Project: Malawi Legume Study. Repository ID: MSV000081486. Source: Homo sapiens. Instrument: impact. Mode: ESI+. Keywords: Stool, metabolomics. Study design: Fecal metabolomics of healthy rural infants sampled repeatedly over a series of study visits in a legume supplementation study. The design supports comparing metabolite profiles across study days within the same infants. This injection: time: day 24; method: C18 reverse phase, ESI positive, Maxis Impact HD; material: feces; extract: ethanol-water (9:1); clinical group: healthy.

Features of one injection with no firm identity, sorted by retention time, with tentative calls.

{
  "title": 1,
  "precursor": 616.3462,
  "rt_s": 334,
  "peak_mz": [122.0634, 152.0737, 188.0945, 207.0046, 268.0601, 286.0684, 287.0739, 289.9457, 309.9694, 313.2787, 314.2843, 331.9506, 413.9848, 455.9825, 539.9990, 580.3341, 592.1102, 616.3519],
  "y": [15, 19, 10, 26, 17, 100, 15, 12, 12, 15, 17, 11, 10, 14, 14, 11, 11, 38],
  "label": ["", "", "", "C6H8O6P+", "", "C8H17NO8P+", "", "", "", "", "C22H36N+", "", "", "", "", "", "", "C27H55NO12P+ (precursor)"]
}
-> Ion C27H55NO12P+, likely [M+H]+ of C27H54NO12P; structure open. Class: Glycerophospholipids. A better scan would help confirm this. Confidence 0.82.
Structure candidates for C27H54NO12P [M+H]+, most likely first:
- CCCCCCCCCCCCCCCC(=O)OCC(O)COP(=O)(O)OCCNCC1(O)OCC(O)C(O)C1O 27%
- CCCCCCCCCCCCCCCC(=O)OC(CO)COP(=O)(O)OCCNCC1(O)OCC(O)C(O)C1O 17%
- other 56%

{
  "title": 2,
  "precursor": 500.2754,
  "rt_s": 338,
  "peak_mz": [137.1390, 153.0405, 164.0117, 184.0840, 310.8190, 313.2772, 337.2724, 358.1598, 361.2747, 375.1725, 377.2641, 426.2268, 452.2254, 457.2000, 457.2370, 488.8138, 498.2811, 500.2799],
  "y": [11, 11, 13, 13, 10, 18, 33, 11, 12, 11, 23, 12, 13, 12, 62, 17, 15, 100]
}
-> Tentative composition C23H44NNaO7P+. A better scan would help confirm this.

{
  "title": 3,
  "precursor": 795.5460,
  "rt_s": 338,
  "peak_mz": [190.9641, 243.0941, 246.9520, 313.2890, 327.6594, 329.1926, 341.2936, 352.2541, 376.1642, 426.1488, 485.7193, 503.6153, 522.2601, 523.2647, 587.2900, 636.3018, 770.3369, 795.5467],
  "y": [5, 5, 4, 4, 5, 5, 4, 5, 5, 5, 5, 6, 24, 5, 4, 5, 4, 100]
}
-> Tentative composition C39H80NaO14+. Another ion of the same compound would help confirm this.

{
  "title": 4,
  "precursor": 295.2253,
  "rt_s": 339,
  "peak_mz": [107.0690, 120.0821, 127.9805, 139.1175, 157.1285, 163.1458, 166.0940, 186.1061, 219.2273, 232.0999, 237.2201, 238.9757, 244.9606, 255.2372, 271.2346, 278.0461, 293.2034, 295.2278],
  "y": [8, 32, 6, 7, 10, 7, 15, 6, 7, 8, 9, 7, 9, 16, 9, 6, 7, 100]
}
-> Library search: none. Formula: undetermined. By mass alone: 107.0690 C4H11O3+.

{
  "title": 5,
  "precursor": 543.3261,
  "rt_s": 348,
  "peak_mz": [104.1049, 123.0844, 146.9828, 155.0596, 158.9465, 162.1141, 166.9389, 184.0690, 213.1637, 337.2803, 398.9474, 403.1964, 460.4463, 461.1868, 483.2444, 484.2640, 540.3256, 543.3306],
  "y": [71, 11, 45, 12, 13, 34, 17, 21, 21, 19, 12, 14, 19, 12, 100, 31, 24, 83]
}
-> Tentative composition C26H50NNaO7P+. The selected precursor is its M+1 isotope peak.

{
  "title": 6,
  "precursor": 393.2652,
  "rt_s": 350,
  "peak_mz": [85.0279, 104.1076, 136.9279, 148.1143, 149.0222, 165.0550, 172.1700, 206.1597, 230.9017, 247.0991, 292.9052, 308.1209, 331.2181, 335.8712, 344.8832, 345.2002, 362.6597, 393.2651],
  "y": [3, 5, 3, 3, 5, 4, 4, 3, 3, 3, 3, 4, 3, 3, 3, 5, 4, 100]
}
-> Tentative composition C23H37O5+. Another ion of the same compound would help confirm this.

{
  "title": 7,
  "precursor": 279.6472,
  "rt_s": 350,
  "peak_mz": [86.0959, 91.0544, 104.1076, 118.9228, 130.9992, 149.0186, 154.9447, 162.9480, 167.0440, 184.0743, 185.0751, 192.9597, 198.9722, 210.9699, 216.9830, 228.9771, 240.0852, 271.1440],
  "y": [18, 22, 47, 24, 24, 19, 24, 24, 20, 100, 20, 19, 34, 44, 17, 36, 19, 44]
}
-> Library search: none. Formula: undetermined.

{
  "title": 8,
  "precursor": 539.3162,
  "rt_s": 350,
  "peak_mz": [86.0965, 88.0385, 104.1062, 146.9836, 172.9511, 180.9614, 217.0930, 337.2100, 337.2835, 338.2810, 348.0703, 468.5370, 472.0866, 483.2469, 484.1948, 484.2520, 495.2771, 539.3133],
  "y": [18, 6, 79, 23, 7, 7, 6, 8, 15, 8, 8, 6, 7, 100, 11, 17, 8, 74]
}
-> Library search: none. Formula: undetermined. By mass alone: 104.1062 C5H14NO+, 88.0385 C3H6NO2+, 86.0965 C5H12N+. Commonly read as 104.1062 (choline), 86.0965 (leucine or isoleucine immonium), though other structures fit.

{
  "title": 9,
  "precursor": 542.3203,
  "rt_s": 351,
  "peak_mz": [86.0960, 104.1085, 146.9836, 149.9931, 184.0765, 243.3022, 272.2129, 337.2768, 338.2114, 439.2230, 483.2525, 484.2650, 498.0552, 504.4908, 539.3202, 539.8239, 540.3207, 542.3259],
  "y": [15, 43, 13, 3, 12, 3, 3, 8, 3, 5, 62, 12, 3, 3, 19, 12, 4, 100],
  "label": ["C5H12N+", "C5H14NO+", "C4H4O4P+", "CH6NNaO4P+", "C12H10NO+", "", "", "", "C15H33NO5P+", "C21H37NaO6P+", "C23H41NaO7P+", "", "", "", "", "", "", "C26H50NNaO7P+ (precursor)"]
}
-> Tentatively the lipid LPC 18:2 (C26H50NO7P, [M+Na]+). A better scan would help confirm this. Confidence 0.61.

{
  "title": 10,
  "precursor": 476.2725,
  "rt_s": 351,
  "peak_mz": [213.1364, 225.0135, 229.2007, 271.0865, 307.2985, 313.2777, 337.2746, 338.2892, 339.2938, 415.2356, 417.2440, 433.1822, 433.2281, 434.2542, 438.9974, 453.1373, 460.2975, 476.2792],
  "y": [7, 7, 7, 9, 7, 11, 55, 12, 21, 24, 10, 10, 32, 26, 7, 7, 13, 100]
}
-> Composition C21H44NNaO7P+; not identified further. A better scan would help confirm this.

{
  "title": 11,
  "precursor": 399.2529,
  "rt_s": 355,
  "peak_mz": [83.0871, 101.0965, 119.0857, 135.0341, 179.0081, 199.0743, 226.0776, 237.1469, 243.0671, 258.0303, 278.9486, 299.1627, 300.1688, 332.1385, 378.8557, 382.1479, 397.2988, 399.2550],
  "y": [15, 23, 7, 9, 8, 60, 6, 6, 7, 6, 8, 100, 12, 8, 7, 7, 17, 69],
  "label": ["C6H11+", "C6H13O+", "C9H11+", "", "", "", "", "", "", "", "", "C12H28O6P+", "", "", "", "", "", "C18H40O7P+ (precursor)"]
}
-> Tentatively Tri(butoxyethyl)phosphate, CCCCOCCOP(=O)(OCCOCCCC)OCCOCCCC (C18H39O7P, [M+H]+). Class: Organic phosphoric acids and derivatives. Confidence 0.58.
Structure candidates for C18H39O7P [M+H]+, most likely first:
- Tri(butoxyethyl)phosphate, CCCCOCCOP(=O)(OCCOCCCC)OCCOCCCC 70%
- tris[1-(2-methylpropoxy)ethyl] phosphate, CC(C)COC(C)OP(=O)(OC(C)OCC(C)C)OC(C)OCC(C)C 7%
- other 23%

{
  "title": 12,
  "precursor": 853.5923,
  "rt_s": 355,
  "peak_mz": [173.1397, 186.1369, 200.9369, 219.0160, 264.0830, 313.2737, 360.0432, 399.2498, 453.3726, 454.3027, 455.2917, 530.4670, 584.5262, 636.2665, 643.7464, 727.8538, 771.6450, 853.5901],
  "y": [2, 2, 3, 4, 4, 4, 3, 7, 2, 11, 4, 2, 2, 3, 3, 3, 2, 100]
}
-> Tentative composition C42H86NaO15+. Another ion of the same compound would help confirm this.

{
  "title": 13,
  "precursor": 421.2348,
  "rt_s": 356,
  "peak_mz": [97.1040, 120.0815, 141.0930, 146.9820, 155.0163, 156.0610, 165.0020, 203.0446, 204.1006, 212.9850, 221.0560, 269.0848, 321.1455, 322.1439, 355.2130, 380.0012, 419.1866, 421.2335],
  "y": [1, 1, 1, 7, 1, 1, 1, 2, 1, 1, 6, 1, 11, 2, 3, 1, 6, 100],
  "label": ["", "", "", "C2H5NaO4P+", "", "", "", "C6H13NaO4P+", "", "", "", "", "C12H27NaO6P+", "", "", "", "", "C18H39NaO7P+ (precursor)"]
}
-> Tentatively Tri(butoxyethyl)phosphate, CCCCOCCOP(=O)(OCCOCCCC)OCCOCCCC (C18H39O7P, [M+Na]+). Confidence 0.58.
Structure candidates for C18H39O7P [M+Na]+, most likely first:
- Tri(butoxyethyl)phosphate, CCCCOCCOP(=O)(OCCOCCCC)OCCOCCCC 63%
- other 37%

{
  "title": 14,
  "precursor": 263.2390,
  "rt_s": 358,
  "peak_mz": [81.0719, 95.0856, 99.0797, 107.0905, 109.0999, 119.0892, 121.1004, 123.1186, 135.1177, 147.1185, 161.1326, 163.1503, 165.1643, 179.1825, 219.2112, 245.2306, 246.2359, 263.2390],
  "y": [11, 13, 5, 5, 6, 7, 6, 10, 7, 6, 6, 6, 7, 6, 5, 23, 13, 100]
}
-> Composition C18H31O+; not identified further. A better scan would help confirm this.

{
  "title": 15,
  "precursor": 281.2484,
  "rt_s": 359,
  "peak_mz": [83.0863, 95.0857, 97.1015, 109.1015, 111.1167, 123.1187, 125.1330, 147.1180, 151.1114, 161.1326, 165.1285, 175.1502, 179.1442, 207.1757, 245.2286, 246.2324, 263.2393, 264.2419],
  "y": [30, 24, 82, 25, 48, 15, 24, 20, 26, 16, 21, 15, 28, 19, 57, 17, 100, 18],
  "label": ["C6H11+", "C7H11+", "C7H13+", "C8H13+", "C8H15+", "", "C9H17+", "C11H15+", "C10H15O+", "", "C11H17O+", "", "C12H19O+", "C14H23O+", "C18H29+", "", "C18H31O+", ""]
}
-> Ion C18H33O2+, likely [M+H]+ of C18H32O2; structure open. Confidence 0.83.

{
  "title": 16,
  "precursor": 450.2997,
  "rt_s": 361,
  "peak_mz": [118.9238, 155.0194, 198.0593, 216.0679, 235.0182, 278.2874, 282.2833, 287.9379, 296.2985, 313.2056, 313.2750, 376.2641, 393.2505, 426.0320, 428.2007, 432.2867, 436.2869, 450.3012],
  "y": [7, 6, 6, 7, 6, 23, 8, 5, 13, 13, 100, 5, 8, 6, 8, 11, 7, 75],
  "label": ["", "", "", "", "", "", "", "", "", "", "C19H37O3+", "C19H39NO4P+", "", "", "", "C22H43NO5P+", "C21H43NO6P+", ""]
}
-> Tentatively the lipid LPE O-17:2 (C22H44NO6P, [M+H]+). A better scan would help confirm this. Confidence 0.60.

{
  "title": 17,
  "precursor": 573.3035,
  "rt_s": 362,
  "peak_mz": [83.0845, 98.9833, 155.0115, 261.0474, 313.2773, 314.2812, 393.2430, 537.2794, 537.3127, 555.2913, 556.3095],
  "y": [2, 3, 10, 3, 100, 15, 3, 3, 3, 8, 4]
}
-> Composition C25H50O12P+; not identified further. Some main peaks are unassigned, so the spectrum may be mixed.

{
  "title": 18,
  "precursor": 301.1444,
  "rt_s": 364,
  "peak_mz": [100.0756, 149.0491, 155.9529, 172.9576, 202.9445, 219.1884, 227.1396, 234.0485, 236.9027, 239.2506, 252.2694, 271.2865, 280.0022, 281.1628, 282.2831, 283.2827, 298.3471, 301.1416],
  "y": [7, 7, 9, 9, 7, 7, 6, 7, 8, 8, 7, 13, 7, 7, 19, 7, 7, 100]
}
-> Tentative composition C16H22NaO4+. A better scan would help confirm this.

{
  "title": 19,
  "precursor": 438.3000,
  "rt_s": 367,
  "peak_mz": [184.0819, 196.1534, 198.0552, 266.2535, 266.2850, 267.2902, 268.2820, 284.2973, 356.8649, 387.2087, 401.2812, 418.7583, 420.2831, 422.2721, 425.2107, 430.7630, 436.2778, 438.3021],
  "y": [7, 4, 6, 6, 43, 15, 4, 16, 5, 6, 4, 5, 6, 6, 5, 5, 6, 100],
  "label": ["", "", "", "", "C18H36N+", "", "", "C18H38NO+", "", "", "", "", "", "", "", "", "", "C23H45KNO4+ (precursor)"]
}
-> Tentative composition C23H45KNO4+. Another ion of the same compound would help confirm this. Confidence 0.70.

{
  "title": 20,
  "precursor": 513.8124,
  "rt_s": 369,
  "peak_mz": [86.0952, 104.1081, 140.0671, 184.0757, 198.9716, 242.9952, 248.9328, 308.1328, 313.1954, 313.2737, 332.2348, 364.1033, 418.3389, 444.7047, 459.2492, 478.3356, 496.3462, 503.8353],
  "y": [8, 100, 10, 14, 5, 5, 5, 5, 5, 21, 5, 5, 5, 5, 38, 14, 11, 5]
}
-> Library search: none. Formula: undetermined. By mass alone: 104.1081 C5H14NO+, 86.0952 C5H12N+. Commonly read as 104.1081 (choline), though other structures fit.

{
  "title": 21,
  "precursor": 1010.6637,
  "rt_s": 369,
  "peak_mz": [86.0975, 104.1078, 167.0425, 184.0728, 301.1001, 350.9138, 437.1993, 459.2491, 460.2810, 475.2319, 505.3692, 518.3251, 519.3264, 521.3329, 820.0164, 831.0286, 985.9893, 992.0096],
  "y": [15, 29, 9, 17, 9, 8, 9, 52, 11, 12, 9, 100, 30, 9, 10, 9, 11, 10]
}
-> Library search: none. Formula: undetermined. By mass alone: 104.1078 C5H14NO+, 86.0975 C5H12N+. Commonly read as 104.1078 (choline), though other structures fit.

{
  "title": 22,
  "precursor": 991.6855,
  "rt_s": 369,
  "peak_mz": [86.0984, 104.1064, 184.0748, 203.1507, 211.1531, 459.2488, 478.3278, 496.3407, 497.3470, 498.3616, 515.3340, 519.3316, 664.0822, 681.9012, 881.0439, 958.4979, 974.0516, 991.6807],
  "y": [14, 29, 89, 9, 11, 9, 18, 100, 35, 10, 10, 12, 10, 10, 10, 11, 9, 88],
  "label": ["", "C5H14NO+", "", "", "", "", "", "", "", "", "", "", "", "", "", "", "", "C48H101N2O14P2+ (precursor)"]
}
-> Composition C48H101N2O14P2+; not identified further. A better scan would help confirm this. Confidence 0.94.

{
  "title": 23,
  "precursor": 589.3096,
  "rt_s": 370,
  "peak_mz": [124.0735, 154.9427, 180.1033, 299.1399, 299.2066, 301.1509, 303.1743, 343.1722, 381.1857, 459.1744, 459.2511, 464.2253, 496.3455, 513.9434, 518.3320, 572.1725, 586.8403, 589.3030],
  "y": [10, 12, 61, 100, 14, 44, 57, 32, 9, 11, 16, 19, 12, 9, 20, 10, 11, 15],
  "label": ["", "", "C10H14NO2+", "C17H19N2O3+", "C14H27N4O3+", "C12H21N4O5+", "C22H23O+", "C24H23O2+", "C27H25O2+", "", "", "C31H30NO3+", "", "", "", "", "", "C33H41N4O6+ (precursor)"]
}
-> Ion C33H41N4O6+, likely [M+H]+ of C33H40N4O6; structure open. A better scan would help confirm this. Confidence 0.86.
Structure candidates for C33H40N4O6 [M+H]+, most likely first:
- C=CC1=C(C)C(Cc2[nH]c(Cc3[nH]c(CC4NC(=O)C(C)=C4C=C)c(C)c3CCC(=O)O)c(CCC(=O)O)c2C)NC1=O 17%
- other 83%

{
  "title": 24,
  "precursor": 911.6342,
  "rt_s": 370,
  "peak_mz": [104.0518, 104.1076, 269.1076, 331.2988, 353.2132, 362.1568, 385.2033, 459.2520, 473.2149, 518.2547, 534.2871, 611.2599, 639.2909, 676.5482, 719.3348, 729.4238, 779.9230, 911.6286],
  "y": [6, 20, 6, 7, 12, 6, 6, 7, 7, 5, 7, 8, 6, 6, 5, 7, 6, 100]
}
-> Tentative composition C45H92NaO16+. Another ion of the same compound would help confirm this.

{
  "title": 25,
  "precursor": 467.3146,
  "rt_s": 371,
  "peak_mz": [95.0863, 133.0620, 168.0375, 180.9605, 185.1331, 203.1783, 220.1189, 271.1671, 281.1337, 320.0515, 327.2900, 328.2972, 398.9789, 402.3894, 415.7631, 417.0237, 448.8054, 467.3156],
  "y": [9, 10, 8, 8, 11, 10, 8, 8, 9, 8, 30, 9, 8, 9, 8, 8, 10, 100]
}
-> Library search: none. Formula: undetermined. By mass alone: 95.0863 C7H11+.
